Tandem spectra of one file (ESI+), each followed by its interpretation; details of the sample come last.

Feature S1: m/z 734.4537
215.1283 = 100 [C11H19O4+]; 734.4532 = 74 [precursor]; 216.1300 = 22; 259.1550 = 17 [C13H23O5+]; 177.1143 = 16; 89.0588 = 15 [C4H9O2+]; 303.1783 = 12 [C15H27O6+]; 133.0828 = 9; 347.2119 = 8; 717.4256 = 7 [C33H65O16+]; 718.4350 = 7; 197.1177 = 6 [C11H17O3+]; 699.4089 = 5; 284.1740 = 4; 125.0941 = 4; 241.1467 = 3
Best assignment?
Likely formula C33H64O16 ([M+NH4]+, ion C33H68NO16+). Estimated probability 0.83. Elutes at 4.0 min.

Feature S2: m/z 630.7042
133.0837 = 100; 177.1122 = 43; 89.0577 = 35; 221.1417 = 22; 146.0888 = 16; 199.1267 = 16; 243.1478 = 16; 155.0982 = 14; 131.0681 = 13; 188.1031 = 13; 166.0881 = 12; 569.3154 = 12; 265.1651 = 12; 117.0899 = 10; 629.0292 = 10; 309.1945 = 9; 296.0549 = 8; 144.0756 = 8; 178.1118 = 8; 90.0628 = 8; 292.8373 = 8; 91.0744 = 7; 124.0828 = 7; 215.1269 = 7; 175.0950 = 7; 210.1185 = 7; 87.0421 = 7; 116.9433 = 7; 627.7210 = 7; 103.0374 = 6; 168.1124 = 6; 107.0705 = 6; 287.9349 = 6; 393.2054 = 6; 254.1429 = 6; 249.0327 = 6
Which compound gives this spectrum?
Small ions: 168.1124 C8H14N3O+, 144.0756 C5H10N3O2+, 107.0705 C4H11O3+, 91.0744 C4H11O2+. Formula: undetermined. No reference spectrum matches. Elutes at 3.9 min.

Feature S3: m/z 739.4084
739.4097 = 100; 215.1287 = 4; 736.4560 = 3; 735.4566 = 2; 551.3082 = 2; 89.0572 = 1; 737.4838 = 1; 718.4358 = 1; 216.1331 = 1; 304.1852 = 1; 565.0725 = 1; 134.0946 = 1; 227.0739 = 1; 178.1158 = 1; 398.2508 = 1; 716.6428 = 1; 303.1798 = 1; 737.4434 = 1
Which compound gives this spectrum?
Ion formula C33H64NaO16+; adduct and structure open. This ion alone may not settle the call. Elutes at 4.0 min.

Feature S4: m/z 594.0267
89.0584 = 100; 133.0854 = 87; 177.1125 = 60; 221.1386 = 40; 199.1263 = 23; 155.0996 = 18; 124.0808 = 16; 102.0672 = 16; 87.0417 = 12; 146.0932 = 10; 243.1545 = 9; 80.0538 = 9; 144.0772 = 9 [C5H10N3O2+]; 90.0618 = 8; 166.0885 = 8; 190.1174 = 8; 134.0871 = 7; 254.1406 = 7; 117.0892 = 6; 178.1146 = 6; 113.0573 = 5 [C4H8F3+]; 210.1161 = 5; 168.1021 = 5; 309.1914 = 5; 175.0970 = 5 [C8H15O4+]; 265.1664 = 4; 591.2058 = 4; 393.2089 = 4; 349.1837 = 4; 591.2834 = 4; 208.1239 = 3; 320.1896 = 3; 331.1774 = 3; 276.1501 = 3; 159.0981 = 3; 511.2155 = 3
Best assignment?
Best ion formula, uncertain: C25H20BrF3N3O4S+. This ion alone may not settle the call. Estimated probability 0.55. Elutes at 3.9 min.

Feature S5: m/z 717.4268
215.1262 = 100 [C11H19O4+]; 699.4106 = 30 [C33H63O15+]; 216.1288 = 25; 303.1813 = 18 [C15H27O6+]; 259.1534 = 17 [C13H23O5+]; 717.4241 = 17 [precursor]; 133.0850 = 15 [C6H13O3+]; 177.1098 = 12; 347.2025 = 11; 89.0564 = 10; 700.4329 = 7; 260.1471 = 6; 265.1685 = 5; 435.2658 = 5; 115.0738 = 4; 333.8253 = 4; 83.0461 = 4; 655.3909 = 4; 286.1726 = 4; 179.1188 = 4; 232.0620 = 3; 611.3627 = 3; 186.0704 = 3; 615.8790 = 3
What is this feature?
Best ion formula, uncertain: C33H65O16+. This scan alone may not settle the call. Estimated probability 0.74. Elutes at 4.0 min.

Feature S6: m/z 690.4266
215.1279 = 100 [C11H19O4+]; 690.4253 = 54 [precursor]; 259.1544 = 21 [C13H23O5+]; 133.0842 = 14; 216.1318 = 12; 303.1836 = 11 [C18H25NO3+•]; 673.4054 = 10; 185.1158 = 8 [C10H17O3+]; 347.2013 = 8 [C24H27O2+]; 673.4396 = 8; 655.3906 = 8 [C31H59O14+]; 178.1154 = 7; 147.0661 = 7; 687.3786 = 7; 674.4016 = 7; 125.0927 = 6; 89.0578 = 6; 435.2534 = 6; 633.9547 = 6; 573.3627 = 5 [C30H53O10+]; 688.3198 = 5; 145.0977 = 5; 396.7427 = 5; 575.4654 = 5; 113.0572 = 4; 287.1776 = 4 [C22H23+]; 435.2911 = 4; 687.1674 = 4; 655.3468 = 4; 146.0896 = 4; 107.0701 = 4; 482.6908 = 4; 521.0874 = 4; 161.0950 = 4; 224.1426 = 4; 301.1578 = 4
Identity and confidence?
Likely formula C31H60O15 ([M+NH4]+, ion C31H64NO15+). This scan alone may not settle the call. Estimated probability 0.88. Elutes at 4.0 min.
Candidates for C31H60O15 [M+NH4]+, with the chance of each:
  16% O=C(O)CCCCCCCC(=O)OCCOCCOCCOCCOCCOCCOCCOCCOCCOCCOCCO (in silico)
  84% not listed

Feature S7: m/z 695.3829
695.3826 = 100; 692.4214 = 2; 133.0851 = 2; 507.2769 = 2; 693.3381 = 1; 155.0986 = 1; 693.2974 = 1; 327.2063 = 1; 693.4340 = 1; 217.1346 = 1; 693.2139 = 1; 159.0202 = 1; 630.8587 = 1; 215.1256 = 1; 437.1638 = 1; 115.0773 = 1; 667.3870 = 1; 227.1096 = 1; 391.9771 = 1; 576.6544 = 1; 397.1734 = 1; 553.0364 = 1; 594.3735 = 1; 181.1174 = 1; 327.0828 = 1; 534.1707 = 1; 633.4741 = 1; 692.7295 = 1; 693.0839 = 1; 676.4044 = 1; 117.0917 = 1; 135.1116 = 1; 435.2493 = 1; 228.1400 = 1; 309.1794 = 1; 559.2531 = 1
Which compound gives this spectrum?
Ion formula C31H60NaO15+; adduct and structure open. This ion alone may not settle the call. Elutes at 4.0 min.

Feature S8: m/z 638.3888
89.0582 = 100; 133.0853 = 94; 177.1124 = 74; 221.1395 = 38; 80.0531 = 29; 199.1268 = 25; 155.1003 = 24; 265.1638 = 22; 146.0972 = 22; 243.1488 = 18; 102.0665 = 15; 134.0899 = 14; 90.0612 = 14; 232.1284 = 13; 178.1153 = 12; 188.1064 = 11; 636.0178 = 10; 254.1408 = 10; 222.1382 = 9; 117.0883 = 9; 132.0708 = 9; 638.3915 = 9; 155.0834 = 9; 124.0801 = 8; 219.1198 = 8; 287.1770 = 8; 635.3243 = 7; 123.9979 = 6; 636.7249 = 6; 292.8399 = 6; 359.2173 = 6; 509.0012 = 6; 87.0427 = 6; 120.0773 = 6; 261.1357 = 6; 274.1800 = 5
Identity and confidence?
Formula: undetermined. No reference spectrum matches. Elutes at 4.0 min.

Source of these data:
Organism or sample type: Homo sapiens
Instrument: maXis impact HD
This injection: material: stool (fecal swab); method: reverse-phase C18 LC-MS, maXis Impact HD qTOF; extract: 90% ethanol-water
Dataset: American Gut Phase 1 - Metabolomics
Tags: human, stool, fecal, metabolome
Repository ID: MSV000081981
